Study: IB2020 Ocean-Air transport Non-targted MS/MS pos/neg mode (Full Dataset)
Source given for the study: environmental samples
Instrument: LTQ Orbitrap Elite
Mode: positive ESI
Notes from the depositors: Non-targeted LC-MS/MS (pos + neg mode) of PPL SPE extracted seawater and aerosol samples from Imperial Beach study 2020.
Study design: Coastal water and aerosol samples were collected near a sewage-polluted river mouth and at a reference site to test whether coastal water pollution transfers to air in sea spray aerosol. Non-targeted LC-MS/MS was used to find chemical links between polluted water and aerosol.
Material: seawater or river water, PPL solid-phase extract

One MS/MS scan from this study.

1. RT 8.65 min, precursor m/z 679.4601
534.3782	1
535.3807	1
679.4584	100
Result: Likely PPG (11), CC(O)COC(C)COC(C)COC(C)COC(C)COC(C)COC(C)COC(C)COC(C)COC(C)COC(C)CO (C33H68O12, [M+Na]+). Another ion of the same compound would help confirm this.
Peak assignments: 679.4584: C33H68NaO12+ precursor; 535.3807: C28H55O9+
